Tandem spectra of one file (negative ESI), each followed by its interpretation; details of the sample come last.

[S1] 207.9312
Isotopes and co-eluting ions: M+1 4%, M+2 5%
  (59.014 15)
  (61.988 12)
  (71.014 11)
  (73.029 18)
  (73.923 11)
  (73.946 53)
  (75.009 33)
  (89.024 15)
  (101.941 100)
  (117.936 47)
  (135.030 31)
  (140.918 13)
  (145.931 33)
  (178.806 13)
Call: Probably not a sample metabolite as such: iron adduct ion, FeC3H4O7-. Estimated probability 0.71. Observed at 4.4 min. Energy setting: 35.

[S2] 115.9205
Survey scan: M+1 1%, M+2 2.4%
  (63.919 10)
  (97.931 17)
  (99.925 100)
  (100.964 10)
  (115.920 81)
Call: Likely inorganic or metal-containing ion. Estimated probability 0.65. Observed at 4.3 min. Energy setting: 35.

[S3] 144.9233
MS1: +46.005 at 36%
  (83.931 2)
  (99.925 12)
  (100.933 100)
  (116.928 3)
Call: Likely inorganic or metal-containing ion. Estimated probability 0.80. Observed at 4.3 min. Energy setting: 35.

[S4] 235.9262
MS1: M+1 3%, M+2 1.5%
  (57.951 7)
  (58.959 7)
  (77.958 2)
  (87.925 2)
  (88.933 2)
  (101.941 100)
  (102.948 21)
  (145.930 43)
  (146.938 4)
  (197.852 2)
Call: Likely inorganic or metal-containing ion. Estimated probability 0.80. Observed at 4.3 min. Energy setting: 35.

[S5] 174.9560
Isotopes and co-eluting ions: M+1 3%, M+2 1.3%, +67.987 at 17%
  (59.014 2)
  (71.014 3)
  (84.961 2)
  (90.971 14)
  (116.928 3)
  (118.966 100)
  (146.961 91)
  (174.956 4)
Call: Probably not a sample metabolite as such: calcium adduct ion, CaC3H3O6-. Estimated probability 0.89. Observed at 4.3 min. Energy setting: 35.

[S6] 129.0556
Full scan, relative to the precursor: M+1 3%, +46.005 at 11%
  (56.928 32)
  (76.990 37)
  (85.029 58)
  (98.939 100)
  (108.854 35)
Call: Ion formula probably C6H9O3-. Some main peaks are unassigned, so the spectrum may be mixed. Observed at 4.3 min. Energy setting: 35.

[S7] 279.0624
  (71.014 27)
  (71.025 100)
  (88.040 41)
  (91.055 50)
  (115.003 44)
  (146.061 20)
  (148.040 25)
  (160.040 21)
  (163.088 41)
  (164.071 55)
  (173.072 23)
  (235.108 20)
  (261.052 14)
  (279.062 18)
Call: Ion formula probably C12H11N2O6-. Estimated probability 0.83. The spectrum may be mixed. Observed at 4.3 min. Energy setting: 35.
Peak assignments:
- 71.014: C3H3O2-
- 71.025: C2H3N2O-
- 88.040: C3H6NO2- loss of C9H5NO4
- 91.055: C7H7- loss of C5H4N2O6
- 115.003: C4H3O4- loss of C8H8N2O2
- 146.061: C9H8NO- loss of C3H3NO5
- 148.040: C8H6NO2- loss of C4H5NO4
- 160.040: C9H6NO2- loss of C3H5NO4
- 163.088: C9H11N2O- loss of C3O5
- 164.071: C9H10NO2- loss of C3HNO4
- 173.072: C10H9N2O- loss of C2H2O5
- 261.052: C12H9N2O5- loss of H2O
- 279.062: C12H11N2O6- precursor

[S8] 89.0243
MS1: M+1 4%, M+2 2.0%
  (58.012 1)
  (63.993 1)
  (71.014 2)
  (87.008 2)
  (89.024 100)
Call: Ion C3H5O3-, likely [M-H]- of C3H6O3; structure open. Observed at 4.3 min. Energy setting: 35.

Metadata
Source: Homo sapiens
MS platform: Thermo Fusion Tribrid Orbitrap
Study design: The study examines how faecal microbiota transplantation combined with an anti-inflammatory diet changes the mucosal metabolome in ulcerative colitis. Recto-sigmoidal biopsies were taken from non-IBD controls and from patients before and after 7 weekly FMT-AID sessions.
Material: colon biopsy
Clinical group: ulcerative colitis
Treatment: after FMT-AID
Sample: factor: Post-FMT; sample source: Biopsy
Study: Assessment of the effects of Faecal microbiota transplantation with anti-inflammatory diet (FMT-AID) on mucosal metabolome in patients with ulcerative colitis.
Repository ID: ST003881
